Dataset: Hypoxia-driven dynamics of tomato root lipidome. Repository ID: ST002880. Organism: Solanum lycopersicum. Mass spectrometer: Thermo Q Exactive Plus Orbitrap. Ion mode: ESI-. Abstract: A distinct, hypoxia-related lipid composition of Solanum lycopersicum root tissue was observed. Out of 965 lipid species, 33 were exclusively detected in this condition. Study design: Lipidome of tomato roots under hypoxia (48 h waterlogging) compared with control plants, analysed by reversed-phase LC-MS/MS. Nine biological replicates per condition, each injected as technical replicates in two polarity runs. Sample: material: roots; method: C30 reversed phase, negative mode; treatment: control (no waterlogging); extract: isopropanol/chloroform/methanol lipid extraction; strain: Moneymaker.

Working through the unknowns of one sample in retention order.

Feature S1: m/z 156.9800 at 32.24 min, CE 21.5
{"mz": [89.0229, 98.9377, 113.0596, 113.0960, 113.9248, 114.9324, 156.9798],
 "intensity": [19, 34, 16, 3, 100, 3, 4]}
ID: Likely inorganic or metal-containing ion. Estimated probability 0.80.

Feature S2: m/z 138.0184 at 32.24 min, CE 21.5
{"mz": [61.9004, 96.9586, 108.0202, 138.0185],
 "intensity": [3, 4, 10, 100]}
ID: Likely inorganic or metal-containing ion. A better scan would help confirm this. Estimated probability 0.78.

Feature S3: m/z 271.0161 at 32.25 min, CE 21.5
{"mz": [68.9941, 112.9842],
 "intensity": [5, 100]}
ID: Likely inorganic or metal-containing ion. Estimated probability 0.80.

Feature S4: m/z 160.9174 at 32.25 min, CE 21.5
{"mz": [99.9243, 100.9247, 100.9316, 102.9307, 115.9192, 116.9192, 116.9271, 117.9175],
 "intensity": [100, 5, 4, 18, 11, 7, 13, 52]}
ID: Likely inorganic or metal-containing ion. Estimated probability 0.80. The spectrum may be mixed.

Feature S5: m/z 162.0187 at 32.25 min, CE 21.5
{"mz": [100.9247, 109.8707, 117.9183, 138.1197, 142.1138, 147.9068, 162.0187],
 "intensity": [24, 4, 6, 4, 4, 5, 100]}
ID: Likely inorganic or metal-containing ion. Estimated probability 0.65.

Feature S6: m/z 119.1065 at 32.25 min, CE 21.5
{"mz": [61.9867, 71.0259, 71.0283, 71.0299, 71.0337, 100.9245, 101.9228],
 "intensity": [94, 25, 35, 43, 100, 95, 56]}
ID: Likely inorganic or metal-containing ion. A better scan would help confirm this. Estimated probability 0.78. The spectrum may be mixed.

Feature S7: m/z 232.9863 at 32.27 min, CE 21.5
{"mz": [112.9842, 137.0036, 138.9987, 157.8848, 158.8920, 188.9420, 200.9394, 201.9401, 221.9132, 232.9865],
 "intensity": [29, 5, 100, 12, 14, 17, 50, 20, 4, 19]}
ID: Likely inorganic or metal-containing ion. A better scan would help confirm this. Estimated probability 0.78. The spectrum may be mixed.

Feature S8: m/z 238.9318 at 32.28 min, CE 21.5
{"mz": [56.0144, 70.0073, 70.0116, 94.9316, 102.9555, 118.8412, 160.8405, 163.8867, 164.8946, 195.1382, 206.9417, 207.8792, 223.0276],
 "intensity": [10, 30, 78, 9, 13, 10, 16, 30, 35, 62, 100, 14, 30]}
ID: Likely inorganic or metal-containing ion. Estimated probability 0.80.

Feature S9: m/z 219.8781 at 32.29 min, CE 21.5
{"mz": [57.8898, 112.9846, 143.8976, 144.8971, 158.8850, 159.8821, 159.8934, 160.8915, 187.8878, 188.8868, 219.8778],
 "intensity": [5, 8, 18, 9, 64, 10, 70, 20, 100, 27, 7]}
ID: Likely inorganic or metal-containing ion. Estimated probability 0.80.

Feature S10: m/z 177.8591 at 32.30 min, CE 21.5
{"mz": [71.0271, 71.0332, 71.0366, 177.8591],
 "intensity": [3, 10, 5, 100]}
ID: Likely inorganic or metal-containing ion. A better scan would help confirm this. Estimated probability 0.78.

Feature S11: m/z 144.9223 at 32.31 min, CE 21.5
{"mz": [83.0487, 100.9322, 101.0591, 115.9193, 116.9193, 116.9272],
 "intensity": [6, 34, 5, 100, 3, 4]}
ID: Likely inorganic or metal-containing ion. Estimated probability 0.80.

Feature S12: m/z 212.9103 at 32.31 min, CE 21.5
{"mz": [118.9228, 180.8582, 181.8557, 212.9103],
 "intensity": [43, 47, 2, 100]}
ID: Likely inorganic or metal-containing ion. Estimated probability 0.80.

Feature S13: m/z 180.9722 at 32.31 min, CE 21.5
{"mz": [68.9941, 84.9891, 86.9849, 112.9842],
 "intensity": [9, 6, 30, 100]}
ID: Likely inorganic or metal-containing ion. Estimated probability 0.80.

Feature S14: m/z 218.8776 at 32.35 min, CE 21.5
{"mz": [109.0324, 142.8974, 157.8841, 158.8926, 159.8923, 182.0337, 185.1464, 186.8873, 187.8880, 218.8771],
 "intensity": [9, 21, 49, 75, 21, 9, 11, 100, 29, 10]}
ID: Likely inorganic or metal-containing ion. Estimated probability 0.80.

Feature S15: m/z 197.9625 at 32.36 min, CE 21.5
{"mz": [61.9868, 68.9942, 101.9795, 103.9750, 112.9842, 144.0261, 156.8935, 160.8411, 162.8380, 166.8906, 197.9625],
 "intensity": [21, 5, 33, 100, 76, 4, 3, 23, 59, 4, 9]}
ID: Likely inorganic or metal-containing ion. Estimated probability 0.80. The spectrum may be mixed.

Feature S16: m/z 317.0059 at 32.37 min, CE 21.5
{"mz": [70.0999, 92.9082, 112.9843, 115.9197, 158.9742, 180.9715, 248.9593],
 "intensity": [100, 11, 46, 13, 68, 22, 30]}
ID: Likely inorganic or metal-containing ion. Estimated probability 0.80.

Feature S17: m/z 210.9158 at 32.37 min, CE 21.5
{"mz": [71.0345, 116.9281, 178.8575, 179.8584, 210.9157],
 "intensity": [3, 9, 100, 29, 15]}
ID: Likely inorganic or metal-containing ion. Estimated probability 0.80. The spectrum may be mixed.

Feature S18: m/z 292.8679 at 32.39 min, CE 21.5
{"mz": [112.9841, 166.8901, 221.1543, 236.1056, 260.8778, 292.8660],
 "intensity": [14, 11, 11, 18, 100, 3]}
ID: Likely inorganic or metal-containing ion. Estimated probability 0.80.

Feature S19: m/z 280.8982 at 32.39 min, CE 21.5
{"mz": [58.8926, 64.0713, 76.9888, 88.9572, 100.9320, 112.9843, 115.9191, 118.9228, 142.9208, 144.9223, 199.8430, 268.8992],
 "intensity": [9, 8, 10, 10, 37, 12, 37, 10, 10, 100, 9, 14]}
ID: Likely inorganic or metal-containing ion. Estimated probability 0.80.

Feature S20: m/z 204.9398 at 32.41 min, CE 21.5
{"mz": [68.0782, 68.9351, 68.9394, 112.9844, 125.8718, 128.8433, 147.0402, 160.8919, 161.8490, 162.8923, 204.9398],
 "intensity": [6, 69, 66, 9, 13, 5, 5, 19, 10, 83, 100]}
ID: Likely inorganic or metal-containing ion. Estimated probability 0.80.

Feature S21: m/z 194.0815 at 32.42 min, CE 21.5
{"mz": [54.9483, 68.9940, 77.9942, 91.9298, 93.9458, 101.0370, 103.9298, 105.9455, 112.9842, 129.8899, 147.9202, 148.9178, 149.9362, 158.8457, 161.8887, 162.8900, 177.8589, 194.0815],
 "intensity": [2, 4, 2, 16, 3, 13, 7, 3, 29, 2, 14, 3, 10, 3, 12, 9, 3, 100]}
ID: Likely inorganic or metal-containing ion. A better scan would help confirm this. Estimated probability 0.78. The spectrum may be mixed.

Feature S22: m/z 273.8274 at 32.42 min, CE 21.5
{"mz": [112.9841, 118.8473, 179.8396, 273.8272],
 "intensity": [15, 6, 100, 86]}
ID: Likely inorganic or metal-containing ion. A better scan would help confirm this. Estimated probability 0.78.

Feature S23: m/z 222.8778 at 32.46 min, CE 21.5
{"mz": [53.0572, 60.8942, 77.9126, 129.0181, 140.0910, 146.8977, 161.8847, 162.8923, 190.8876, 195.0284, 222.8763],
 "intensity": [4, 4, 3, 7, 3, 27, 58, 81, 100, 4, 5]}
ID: Likely inorganic or metal-containing ion. Estimated probability 0.80.

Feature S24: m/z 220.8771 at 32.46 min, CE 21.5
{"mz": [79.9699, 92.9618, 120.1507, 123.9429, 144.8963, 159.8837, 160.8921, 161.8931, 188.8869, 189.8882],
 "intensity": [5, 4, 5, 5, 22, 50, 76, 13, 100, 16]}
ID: Likely inorganic or metal-containing ion. Estimated probability 0.80.

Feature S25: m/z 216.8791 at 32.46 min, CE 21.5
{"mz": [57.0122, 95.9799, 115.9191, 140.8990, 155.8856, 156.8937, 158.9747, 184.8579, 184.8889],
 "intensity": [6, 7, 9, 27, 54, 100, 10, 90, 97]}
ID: Likely inorganic or metal-containing ion. Estimated probability 0.80.
